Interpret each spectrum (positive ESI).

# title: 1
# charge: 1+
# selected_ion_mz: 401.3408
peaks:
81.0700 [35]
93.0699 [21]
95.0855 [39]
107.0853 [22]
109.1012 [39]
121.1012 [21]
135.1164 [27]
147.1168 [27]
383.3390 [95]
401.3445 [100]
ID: Fragments with one fitting formula: 147.1168 C11H15+, 135.1164 C10H15+, 121.1012 C9H13+, 109.1012 C8H13+, 107.0853 C8H11+, 95.0855 C7H11+, 93.0699 C7H9+, 81.0700 C6H9+. No confident formula. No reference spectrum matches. RT 6.8 min.

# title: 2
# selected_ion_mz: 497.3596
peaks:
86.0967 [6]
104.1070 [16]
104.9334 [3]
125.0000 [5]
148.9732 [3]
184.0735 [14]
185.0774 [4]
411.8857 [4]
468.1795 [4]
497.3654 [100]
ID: Fragments with one fitting formula: 104.1070 C5H14NO+, 86.0967 C5H12N+. Often a marker: 104.1070 (choline); isomers are possible. No confident formula. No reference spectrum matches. RT 7.9 min.

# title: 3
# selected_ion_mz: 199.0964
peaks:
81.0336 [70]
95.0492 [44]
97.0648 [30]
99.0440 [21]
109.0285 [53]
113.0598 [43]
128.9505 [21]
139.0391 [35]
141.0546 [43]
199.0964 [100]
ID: Likely formula C10H14O4 ([M+H]+, ion C10H15O4+). Confidence 0.73. RT 6.8 min.
Assigned peaks: 81.0336 C5H5O+; 95.0492 C6H7O+; 97.0648 C6H9O+; 99.0440 C5H7O2+; 109.0285 C6H5O2+ (loss of C4H10O2); 113.0598 C6H9O2+ (loss of C4H6O2); 139.0391 C7H7O3+ (loss of C3H8O); 141.0546 C7H9O3+ (loss of C3H6O); 199.0964 C10H15O4+ (precursor)
Ranked candidates for C10H14O4 [M+H]+: 2-[5-(methoxymethyl)furan-2-yl]-1,3-dioxane, COCc1ccc(C2OCCCO2)o1: 0.12; not listed: 0.88

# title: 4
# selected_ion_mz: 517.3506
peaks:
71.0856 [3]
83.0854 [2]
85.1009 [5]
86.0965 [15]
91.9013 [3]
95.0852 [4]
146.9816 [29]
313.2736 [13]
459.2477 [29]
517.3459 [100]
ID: Fragments with one fitting formula: 95.0852 C7H11+, 86.0965 C5H12N+, 85.1009 C6H13+, 83.0854 C6H11+, 71.0856 C5H11+. Often a marker: 86.0965 (leucine or isoleucine immonium); isomers are possible. No confident formula. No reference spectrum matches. RT 6.8 min.

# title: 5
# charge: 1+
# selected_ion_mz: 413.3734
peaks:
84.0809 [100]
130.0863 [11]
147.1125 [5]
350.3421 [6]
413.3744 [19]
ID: [M+H]+ of C24H48N2O3; probably Lys-C18:0, CCCCCCCCCCCCCCCCCC(=O)NC(CCCCN)C(=O)O or a near isomer. Confidence 0.80. RT 7.6 min.
Assigned peaks: 84.0809 C5H10N+; 130.0863 C6H12NO2+; 147.1125 C6H15N2O2+; 350.3421 C23H44NO+ (loss of CH5NO2); 413.3744 C24H49N2O3+ (precursor)
Ranked candidates for C24H48N2O3 [M+H]+: Lys-C18:0, CCCCCCCCCCCCCCCCCC(=O)NC(CCCCN)C(=O)O: 0.38; 2-amino-6-(octadecanoylamino)hexanoic acid, CCCCCCCCCCCCCCCCCC(=O)NCCCCC(N)C(=O)O: 0.20; not listed: 0.42

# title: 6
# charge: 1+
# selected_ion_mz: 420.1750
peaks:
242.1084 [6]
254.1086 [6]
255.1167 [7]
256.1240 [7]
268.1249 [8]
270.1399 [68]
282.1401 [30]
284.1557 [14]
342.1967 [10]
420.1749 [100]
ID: Formula candidates: C21H27FN3O3S+ (score 0.09, explains 97%). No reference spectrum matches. RT 7.8 min.

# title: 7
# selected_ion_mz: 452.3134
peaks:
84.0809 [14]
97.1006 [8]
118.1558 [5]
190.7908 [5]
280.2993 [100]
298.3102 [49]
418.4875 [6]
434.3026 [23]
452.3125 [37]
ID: Tentatively the lipid LPE O-17:1 (C22H46NO6P, [M+H]+). Confidence 0.63. RT 7.6 min.
Assigned peaks: 84.0809 C5H10N+; 97.1006 C7H13+; 280.2993 C19H38N+; 298.3102 C19H40NO+; 434.3026 C22H45NO5P+ (loss of H2O); 452.3125 C22H47NO6P+ (precursor)

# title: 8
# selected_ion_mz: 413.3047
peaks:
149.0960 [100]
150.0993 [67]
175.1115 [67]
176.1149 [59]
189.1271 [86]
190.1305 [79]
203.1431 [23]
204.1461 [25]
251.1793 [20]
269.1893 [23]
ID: Fragments with one fitting formula: 149.0960 C10H13O+. No confident formula. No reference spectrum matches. RT 7.3 min.

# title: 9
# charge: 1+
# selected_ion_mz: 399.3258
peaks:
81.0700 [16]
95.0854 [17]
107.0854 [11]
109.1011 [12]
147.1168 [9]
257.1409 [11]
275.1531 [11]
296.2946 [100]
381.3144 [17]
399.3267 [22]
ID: Ion formula probably C27H43O2+. Some main peaks are unassigned, so the spectrum may be mixed. RT 6.9 min.

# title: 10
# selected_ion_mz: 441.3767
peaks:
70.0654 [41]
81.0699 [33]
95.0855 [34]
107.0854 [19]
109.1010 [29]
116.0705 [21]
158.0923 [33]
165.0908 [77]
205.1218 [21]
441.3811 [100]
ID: Fragments with one fitting formula: 158.0923 C6H12N3O2+, 116.0705 C5H10NO2+, 109.1010 C8H13+, 107.0854 C8H11+, 95.0855 C7H11+, 81.0699 C6H9+, 70.0654 C4H8N+. Often a marker: 70.0654 (proline immonium); isomers are possible. No confident formula. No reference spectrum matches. RT 7.2 min.

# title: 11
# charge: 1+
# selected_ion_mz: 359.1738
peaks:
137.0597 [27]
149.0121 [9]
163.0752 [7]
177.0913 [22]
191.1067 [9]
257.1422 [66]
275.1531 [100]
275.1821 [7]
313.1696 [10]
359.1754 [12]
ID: Reads as metal adduct ion. Confidence 0.52. RT 7.0 min.

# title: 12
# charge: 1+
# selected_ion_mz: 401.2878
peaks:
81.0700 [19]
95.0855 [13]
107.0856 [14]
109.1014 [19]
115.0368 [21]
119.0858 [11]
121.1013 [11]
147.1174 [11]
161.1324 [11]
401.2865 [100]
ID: Ion formula probably C20H42NaO6+. This spectrum alone may not be enough to confirm it. Confidence 0.53. RT 6.7 min.
Assigned peaks: 81.0700 C6H9+; 95.0855 C7H11+; 107.0856 C8H11+; 109.1014 C8H13+; 115.0368 C3H8NaO3+; 119.0858 C9H11+; 121.1013 C9H13+; 147.1174 C11H15+; 161.1324 C12H17+; 401.2865 C20H42NaO6+ (precursor)

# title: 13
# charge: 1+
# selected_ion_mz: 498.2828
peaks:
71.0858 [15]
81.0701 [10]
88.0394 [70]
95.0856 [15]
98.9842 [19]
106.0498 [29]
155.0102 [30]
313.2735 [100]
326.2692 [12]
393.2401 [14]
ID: Tentatively the lipid LPS 16:0 (C22H44NO9P, [M+H]+). Confidence 0.60. RT 6.6 min.
Assigned peaks: 71.0858 C5H11+; 81.0701 C6H9+; 88.0394 C3H6NO2+; 95.0856 C7H11+; 98.9842 H4O4P+; 106.0498 C3H8NO3+; 155.0102 C3H8O5P+; 313.2735 C19H37O3+; 326.2692 C19H36NO3+; 393.2401 C19H38O6P+

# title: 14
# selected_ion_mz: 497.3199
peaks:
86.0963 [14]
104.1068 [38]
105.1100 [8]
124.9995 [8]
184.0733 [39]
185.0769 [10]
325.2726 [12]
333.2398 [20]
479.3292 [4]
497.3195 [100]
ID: Fragments with one fitting formula: 104.1068 C5H14NO+, 86.0963 C5H12N+. Often a marker: 104.1068 (choline); isomers are possible. No confident formula. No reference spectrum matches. RT 7.4 min.

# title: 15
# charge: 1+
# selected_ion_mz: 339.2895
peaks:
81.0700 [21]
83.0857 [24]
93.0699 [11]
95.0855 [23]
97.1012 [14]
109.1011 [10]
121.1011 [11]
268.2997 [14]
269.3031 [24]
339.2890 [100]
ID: The ion is C21H39O3+. Confidence 1.00. RT 7.8 min.
Assigned peaks: 81.0700 C6H9+; 83.0857 C6H11+; 93.0699 C7H9+; 95.0855 C7H11+; 97.1012 C7H13+; 109.1011 C8H13+; 121.1011 C9H13+; 339.2890 C21H39O3+ (precursor)

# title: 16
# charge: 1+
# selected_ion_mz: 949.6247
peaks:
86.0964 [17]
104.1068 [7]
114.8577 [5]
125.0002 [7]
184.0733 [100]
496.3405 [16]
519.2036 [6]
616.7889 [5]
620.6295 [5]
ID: Fragments with one fitting formula: 104.1068 C5H14NO+, 86.0964 C5H12N+. No confident formula. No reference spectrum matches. RT 6.8 min.

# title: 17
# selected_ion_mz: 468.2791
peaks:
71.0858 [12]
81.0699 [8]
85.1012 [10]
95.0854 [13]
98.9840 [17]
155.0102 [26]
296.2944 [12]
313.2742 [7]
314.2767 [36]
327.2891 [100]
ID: Fragments with one fitting formula: 95.0854 C7H11+, 85.1012 C6H13+, 81.0699 C6H9+, 71.0858 C5H11+. No confident formula. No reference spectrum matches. RT 7.4 min.

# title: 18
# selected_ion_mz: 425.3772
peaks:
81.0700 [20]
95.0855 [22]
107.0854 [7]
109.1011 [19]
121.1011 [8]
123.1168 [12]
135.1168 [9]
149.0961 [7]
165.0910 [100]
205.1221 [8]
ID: Ion formula probably C30H49O+. Some main peaks are unassigned, so the spectrum may be mixed. RT 7.8 min.

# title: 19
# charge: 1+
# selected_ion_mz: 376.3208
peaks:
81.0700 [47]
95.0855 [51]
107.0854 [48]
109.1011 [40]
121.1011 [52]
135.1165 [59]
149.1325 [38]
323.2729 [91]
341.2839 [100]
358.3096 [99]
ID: Tentatively CC(CCC(N)=O)C1CCC2C3CCC4CC(O)CCC4(C)C3CCC12C or a related isomer (C24H41NO2, [M+H]+). Confidence 0.52. RT 7.3 min.
Assigned peaks: 81.0700 C6H9+; 95.0855 C7H11+; 107.0854 C8H11+; 109.1011 C8H13+; 121.1011 C9H13+; 135.1165 C10H15+; 149.1325 C11H17+; 323.2729 C24H35+ (loss of 2 H2O + NH3); 341.2839 C24H37O+ (loss of H2O + NH3); 358.3096 C24H40NO+ (loss of H2O)
Ranked candidates for C24H41NO2 [M+H]+: CC(CCC(N)=O)C1CCC2C3CCC4CC(O)CCC4(C)C3CCC12C: 0.19; CC(CCC(N)=O)C1CCC2C3C(O)CC4CCCCC4(C)C3CCC12C: 0.13; not listed: 0.68

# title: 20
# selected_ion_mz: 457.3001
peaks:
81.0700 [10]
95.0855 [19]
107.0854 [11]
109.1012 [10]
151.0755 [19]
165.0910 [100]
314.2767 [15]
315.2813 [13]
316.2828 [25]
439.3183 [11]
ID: Fragments with one fitting formula: 151.0755 C9H11O2+, 109.1012 C8H13+, 107.0854 C8H11+, 95.0855 C7H11+, 81.0700 C6H9+. No confident formula. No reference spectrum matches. RT 6.8 min.

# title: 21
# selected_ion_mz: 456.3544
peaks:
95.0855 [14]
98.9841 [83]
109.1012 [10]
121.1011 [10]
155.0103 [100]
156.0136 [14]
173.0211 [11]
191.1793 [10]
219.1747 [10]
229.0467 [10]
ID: Fragments with one fitting formula: 121.1011 C9H13+, 109.1012 C8H13+, 95.0855 C7H11+. No confident formula. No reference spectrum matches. RT 6.9 min.

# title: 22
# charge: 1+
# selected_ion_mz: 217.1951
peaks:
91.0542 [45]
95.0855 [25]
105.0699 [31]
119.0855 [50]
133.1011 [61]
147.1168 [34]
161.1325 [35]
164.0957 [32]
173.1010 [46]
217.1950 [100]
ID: The ion is C16H25+. This scan alone may not settle the call. Confidence 0.98. RT 7.6 min.
Assigned peaks: 91.0542 C7H7+; 95.0855 C7H11+; 105.0699 C8H9+; 119.0855 C9H11+ (loss of C7H14); 133.1011 C10H13+ (loss of C6H12); 147.1168 C11H15+ (loss of C5H10); 161.1325 C12H17+ (loss of C4H8); 217.1950 C16H25+ (precursor)

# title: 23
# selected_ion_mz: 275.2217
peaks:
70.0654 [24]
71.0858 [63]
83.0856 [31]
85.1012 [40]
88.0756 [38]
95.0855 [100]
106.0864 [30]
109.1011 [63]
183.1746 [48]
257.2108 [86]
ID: Precursor loses H2O to 257.2108. Fragments with one fitting formula: 85.1012 C6H13+, 83.0856 C6H11+, 71.0858 C5H11+, 70.0654 C4H8N+. Often a marker: 70.0654 (proline immonium); isomers are possible. No confident formula. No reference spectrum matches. RT 6.8 min.

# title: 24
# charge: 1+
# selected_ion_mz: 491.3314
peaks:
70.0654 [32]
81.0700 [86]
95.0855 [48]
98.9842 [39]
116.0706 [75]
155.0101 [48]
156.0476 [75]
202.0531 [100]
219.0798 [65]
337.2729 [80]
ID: Fragments with one fitting formula: 116.0706 C5H10NO2+, 95.0855 C7H11+, 81.0700 C6H9+, 70.0654 C4H8N+. Often a marker: 70.0654 (proline immonium); isomers are possible. No confident formula. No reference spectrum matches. RT 6.9 min.

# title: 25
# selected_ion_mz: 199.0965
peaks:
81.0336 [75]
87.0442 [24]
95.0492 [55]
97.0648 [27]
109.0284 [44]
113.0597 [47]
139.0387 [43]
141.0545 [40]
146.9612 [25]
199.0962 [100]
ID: Likely formula C10H14O4 ([M+H]+, ion C10H15O4+). Confidence 0.73. RT 7.6 min.
Assigned peaks: 81.0336 C5H5O+; 87.0442 C4H7O2+; 95.0492 C6H7O+; 97.0648 C6H9O+; 109.0284 C6H5O2+ (loss of C4H10O2); 113.0597 C6H9O2+ (loss of C4H6O2); 139.0387 C7H7O3+ (loss of C3H8O); 141.0545 C7H9O3+ (loss of C3H6O); 199.0962 C10H15O4+ (precursor)
Ranked candidates for C10H14O4 [M+H]+: 2-[5-(methoxymethyl)furan-2-yl]-1,3-dioxane, COCc1ccc(C2OCCCO2)o1: 0.12; not listed: 0.88

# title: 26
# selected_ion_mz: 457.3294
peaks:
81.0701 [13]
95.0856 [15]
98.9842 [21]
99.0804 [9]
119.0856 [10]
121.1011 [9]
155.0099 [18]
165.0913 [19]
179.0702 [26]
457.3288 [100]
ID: Fragments with one fitting formula: 165.0913 C10H13O2+, 121.1011 C9H13+, 119.0856 C9H11+, 99.0804 C6H11O+, 95.0856 C7H11+, 81.0701 C6H9+. No confident formula. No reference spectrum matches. RT 6.9 min.

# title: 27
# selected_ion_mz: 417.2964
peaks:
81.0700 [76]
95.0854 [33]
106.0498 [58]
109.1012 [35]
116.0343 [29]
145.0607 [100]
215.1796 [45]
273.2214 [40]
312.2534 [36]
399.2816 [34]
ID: Likely formula C21H40N2O6 ([M+H]+, ion C21H41N2O6+). This scan alone may not settle the call. Confidence 0.83. RT 6.4 min.
Assigned peaks: 81.0700 C6H9+; 95.0854 C7H11+; 106.0498 C3H8NO3+; 109.1012 C8H13+; 116.0343 C4H6NO3+; 145.0607 C5H9N2O3+; 215.1796 C16H23+; 273.2214 C19H29O+; 312.2534 C18H34NO3+
Ranked candidates for C21H40N2O6 [M+H]+: CCCCCCCCCCCCCC(O)CC(=O)NCC(=O)NC(CO)C(=O)O (in silico): 0.12; CC(C)CCCCCCCCCCC(O)CC(=O)NCC(=O)NC(CO)C(=O)O (in silico): 0.05; not listed: 0.83

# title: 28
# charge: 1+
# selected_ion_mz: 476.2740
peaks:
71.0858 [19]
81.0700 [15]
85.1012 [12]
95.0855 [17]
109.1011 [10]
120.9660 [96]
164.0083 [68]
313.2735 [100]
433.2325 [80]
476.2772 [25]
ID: Likely formula C21H44NO7P ([M+Na]+, ion C21H44NNaO7P+). Confidence 0.99. RT 6.5 min.
Assigned peaks: 71.0858 C5H11+; 81.0700 C6H9+; 85.1012 C6H13+; 95.0855 C7H11+; 109.1011 C8H13+; 164.0083 C2H8NNaO4P+; 313.2735 C19H37O3+; 433.2325 C19H39NaO7P+ (loss of C2H5N); 476.2772 C21H44NNaO7P+ (precursor)

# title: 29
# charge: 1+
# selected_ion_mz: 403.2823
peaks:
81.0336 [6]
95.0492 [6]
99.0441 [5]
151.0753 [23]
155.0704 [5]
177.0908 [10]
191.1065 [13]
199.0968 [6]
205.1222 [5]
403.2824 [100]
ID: Fragments with one fitting formula: 155.0704 C8H11O3+, 99.0441 C5H7O2+, 95.0492 C6H7O+, 81.0336 C5H5O+. Formula candidates: C23H40NaO4+ (score 0.10, explains 85%). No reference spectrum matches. RT 6.7 min.

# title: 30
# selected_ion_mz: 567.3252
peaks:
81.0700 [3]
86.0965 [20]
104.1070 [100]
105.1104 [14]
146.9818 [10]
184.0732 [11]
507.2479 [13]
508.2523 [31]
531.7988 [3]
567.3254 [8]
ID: Ion formula probably C28H50NNaO7P+. What was isolated is the M+1 isotope of that ion. Confidence 0.56. RT 6.7 min.

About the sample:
Listed for the study as a whole: Homo sapiens, Solanum lycopersicum
Acquired on: Q Exactive
Study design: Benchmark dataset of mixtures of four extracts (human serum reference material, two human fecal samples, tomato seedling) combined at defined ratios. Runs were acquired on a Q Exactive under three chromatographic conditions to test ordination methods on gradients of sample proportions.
Method: C18-polar chromatography, positive mode, Q Exactive
Material: mixture of extracts
Group: mixture percent fecal 1_fecal 2_tomato_serum: 0_75_0_25
Extract: 70/30 methanol/water, SPE
Data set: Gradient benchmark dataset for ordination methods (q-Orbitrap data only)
